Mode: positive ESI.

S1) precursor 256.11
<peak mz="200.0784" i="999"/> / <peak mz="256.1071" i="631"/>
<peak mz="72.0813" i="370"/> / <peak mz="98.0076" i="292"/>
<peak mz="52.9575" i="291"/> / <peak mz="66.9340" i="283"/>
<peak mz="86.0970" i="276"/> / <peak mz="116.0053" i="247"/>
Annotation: Fragments with one fitting formula: 86.0970 C5H12N+, 72.0813 C4H10N+. RT = 9.2 min

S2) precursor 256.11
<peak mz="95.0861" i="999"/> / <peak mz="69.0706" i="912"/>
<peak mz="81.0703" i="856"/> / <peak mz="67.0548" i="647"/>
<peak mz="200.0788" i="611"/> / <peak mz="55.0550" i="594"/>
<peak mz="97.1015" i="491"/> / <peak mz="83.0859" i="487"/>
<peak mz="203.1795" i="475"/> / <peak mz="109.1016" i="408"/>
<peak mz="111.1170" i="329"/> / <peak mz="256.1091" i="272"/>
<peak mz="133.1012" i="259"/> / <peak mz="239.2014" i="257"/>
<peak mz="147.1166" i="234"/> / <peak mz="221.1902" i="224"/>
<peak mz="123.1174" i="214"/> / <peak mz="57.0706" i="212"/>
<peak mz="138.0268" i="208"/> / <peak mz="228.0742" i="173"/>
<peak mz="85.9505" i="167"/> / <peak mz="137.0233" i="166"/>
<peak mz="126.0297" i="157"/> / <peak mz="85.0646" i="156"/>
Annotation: Fragments with one fitting formula: 109.1016 C8H13+, 97.1015 C7H13+, 95.0861 C7H11+, 83.0859 C6H11+, 81.0703 C6H9+, 69.0706 C5H9+, 67.0548 C5H7+, 55.0550 C4H7+. RT = 9.1 min

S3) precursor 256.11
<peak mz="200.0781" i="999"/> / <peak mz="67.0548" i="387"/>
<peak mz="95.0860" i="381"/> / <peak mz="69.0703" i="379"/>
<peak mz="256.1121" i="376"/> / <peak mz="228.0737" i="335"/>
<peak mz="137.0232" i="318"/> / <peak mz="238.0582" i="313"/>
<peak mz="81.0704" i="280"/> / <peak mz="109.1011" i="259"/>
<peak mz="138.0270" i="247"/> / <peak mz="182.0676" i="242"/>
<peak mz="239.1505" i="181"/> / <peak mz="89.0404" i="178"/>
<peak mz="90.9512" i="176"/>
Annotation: Fragments with one fitting formula: 109.1011 C8H13+, 95.0860 C7H11+, 81.0704 C6H9+, 69.0703 C5H9+, 67.0548 C5H7+. RT = 9.1 min

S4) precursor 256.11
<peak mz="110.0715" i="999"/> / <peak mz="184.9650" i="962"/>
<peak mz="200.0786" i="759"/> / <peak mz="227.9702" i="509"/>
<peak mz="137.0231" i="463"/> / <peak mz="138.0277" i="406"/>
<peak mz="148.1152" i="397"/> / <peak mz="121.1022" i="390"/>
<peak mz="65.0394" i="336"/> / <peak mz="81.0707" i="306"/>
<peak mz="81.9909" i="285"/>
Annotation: Likely inorganic or metal-containing ion. A better scan would help confirm this. (p = 0.72). RT = 12.3 min

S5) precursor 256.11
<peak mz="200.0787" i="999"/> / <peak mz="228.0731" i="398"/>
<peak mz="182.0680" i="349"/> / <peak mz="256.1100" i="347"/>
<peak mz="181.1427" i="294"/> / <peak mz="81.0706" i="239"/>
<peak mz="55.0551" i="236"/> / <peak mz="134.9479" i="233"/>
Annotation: Fragments with one fitting formula: 81.0706 C6H9+, 55.0551 C4H7+. RT = 9.2 min

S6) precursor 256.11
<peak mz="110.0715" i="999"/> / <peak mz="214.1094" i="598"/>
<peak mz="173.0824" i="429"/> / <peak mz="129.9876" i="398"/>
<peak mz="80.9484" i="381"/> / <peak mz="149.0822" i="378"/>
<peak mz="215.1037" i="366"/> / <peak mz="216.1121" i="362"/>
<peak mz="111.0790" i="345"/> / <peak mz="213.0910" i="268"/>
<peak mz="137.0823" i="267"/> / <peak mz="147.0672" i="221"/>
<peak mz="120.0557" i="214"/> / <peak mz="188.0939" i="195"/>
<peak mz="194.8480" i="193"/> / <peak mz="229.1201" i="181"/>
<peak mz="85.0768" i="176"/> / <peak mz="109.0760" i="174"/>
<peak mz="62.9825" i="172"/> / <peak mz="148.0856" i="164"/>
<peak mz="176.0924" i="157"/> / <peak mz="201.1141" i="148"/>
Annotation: Fragments with one fitting formula: 109.0760 C6H9N2+, 85.0768 C4H9N2+. RT = 12.0 min

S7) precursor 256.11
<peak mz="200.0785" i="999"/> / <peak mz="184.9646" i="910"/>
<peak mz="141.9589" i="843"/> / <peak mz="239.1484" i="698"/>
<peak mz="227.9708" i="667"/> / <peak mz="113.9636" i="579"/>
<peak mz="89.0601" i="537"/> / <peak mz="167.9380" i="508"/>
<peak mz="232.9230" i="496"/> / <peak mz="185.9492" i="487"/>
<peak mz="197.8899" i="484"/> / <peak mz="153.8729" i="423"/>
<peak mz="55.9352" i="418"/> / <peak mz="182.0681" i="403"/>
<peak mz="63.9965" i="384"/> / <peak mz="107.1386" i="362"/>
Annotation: Likely inorganic or metal-containing ion. A better scan would help confirm this. (p = 0.74). RT = 12.3 min

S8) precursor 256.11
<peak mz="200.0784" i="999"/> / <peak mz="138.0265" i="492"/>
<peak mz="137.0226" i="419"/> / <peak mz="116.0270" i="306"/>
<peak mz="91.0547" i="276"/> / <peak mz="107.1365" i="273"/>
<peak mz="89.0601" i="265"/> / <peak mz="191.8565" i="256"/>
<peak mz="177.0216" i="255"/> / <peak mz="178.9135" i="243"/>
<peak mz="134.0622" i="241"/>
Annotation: Fragments with one fitting formula: 91.0547 C7H7+, 89.0601 C4H9O2+. RT = 9.2 min

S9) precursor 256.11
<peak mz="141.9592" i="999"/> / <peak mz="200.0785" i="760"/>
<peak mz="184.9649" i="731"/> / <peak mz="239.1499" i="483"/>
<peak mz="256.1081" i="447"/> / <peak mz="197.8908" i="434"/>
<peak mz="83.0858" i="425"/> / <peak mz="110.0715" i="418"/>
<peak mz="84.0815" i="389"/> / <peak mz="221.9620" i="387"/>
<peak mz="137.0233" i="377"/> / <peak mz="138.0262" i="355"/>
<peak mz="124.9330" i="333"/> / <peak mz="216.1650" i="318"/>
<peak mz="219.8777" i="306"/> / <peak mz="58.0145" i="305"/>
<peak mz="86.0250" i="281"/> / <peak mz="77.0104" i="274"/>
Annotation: Likely inorganic or metal-containing ion. A better scan would help confirm this. (p = 0.73). RT = 12.3 min

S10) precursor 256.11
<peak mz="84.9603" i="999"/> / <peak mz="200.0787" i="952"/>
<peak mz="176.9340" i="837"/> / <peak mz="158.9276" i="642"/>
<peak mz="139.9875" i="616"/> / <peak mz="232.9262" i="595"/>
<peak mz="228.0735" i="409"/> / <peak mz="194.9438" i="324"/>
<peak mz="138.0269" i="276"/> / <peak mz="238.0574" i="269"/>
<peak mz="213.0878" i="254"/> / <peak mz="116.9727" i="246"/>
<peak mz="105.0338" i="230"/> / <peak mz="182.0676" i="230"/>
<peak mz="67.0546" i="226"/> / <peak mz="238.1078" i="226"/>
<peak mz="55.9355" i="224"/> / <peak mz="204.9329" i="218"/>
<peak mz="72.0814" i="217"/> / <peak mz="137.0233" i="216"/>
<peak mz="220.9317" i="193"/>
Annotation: Fragments with one fitting formula: 72.0814 C4H10N+, 67.0546 C5H7+. RT = 12.2 min

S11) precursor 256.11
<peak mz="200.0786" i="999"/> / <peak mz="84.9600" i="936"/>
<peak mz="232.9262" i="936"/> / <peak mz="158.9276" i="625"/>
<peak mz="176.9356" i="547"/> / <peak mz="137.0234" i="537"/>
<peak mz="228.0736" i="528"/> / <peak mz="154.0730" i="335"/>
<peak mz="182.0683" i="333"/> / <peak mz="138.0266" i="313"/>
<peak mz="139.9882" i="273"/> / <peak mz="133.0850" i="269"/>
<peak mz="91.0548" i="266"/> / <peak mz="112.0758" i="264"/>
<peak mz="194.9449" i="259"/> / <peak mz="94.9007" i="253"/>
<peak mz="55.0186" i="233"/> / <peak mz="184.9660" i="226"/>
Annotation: Fragments with one fitting formula: 91.0548 C7H7+, 55.0186 C3H3O+. RT = 12.2 min

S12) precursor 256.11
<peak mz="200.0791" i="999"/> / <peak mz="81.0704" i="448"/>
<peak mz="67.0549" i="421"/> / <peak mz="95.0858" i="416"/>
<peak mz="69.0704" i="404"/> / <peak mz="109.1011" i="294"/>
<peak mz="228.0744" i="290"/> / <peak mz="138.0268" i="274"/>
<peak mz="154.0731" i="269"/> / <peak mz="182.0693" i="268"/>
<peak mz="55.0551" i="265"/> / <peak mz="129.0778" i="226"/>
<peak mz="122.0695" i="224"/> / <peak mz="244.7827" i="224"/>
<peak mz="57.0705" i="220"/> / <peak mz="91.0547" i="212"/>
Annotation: Fragments with one fitting formula: 109.1011 C8H13+, 95.0858 C7H11+, 91.0547 C7H7+, 81.0704 C6H9+, 69.0704 C5H9+, 67.0549 C5H7+, 57.0705 C4H9+, 55.0551 C4H7+. RT = 9.1 min

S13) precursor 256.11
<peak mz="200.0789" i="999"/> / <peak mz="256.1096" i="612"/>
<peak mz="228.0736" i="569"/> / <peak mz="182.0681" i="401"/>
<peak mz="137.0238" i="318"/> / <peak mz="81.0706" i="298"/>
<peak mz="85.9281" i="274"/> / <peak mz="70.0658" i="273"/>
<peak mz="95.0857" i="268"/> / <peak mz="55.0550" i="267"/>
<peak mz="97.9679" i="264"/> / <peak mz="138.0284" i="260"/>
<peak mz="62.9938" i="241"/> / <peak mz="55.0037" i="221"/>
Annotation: Fragments with one fitting formula: 95.0857 C7H11+, 81.0706 C6H9+, 70.0658 C4H8N+, 55.0550 C4H7+. RT = 9.1 min

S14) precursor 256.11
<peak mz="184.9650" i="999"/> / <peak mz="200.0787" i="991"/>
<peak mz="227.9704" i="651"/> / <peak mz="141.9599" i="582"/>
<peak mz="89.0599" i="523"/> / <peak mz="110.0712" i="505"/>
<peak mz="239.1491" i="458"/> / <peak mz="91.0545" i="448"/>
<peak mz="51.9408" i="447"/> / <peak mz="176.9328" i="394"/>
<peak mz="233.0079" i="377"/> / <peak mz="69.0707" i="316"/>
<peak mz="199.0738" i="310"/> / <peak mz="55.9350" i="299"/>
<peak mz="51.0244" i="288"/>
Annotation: Likely inorganic or metal-containing ion. A better scan would help confirm this. (p = 0.75). RT = 12.3 min

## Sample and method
MS platform: Q Exactive Plus
This injection: run type: pooled QC; method: positive mode, Q Exactive Plus
Data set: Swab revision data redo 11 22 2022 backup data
Keywords: mass spectrometry, Carnitine, Cyclobenzaprine, Hydroxybupropion, Phenylacetyl L-glutamine
